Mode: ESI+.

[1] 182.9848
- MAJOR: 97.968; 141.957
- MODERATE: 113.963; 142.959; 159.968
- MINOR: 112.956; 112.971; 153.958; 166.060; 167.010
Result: Reads as inorganic or metal-containing ion. Confidence 0.80. RT 82 s.

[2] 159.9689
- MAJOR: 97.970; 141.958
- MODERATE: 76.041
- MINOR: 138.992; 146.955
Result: Ion formula probably C4H2NO4S+. This scan alone may not settle the call. Confidence 0.79. RT 83 s.
Peak formulas, by exact mass: 97.970 = C3NOS+ (loss of CH2O3); 141.958 = C4NO3S+ (loss of H2O)

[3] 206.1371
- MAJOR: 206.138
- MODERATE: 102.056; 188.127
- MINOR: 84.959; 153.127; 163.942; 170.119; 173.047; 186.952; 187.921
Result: Tentatively Dexpanthenol, CC(C)(CO)C(O)C(=O)NCCCO (C9H19NO4, [M+H]+). This scan alone may not settle the call. Confidence 0.70. RT 84 s.
Peak formulas, by exact mass: 102.056 = C4H8NO2+; 170.119 = C9H16NO2+ (loss of 2 H2O); 188.127 = C9H18NO3+ (loss of H2O); 206.138 = C9H20NO4+ precursor
Candidates for C9H19NO4 [M+H]+, with the chance of each: Dexpanthenol, CC(C)(CO)C(O)C(=O)NCCCO: 0.70; CC(O)CNC(=O)C(O)C(C)(C)CO (in silico): 0.04; not listed: 0.26

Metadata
Mass spectrometer: maXis
Study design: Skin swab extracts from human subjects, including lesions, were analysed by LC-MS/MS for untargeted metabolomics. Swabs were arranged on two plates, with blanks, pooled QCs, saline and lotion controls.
Run type: blank
Title: skin swabs
Accession: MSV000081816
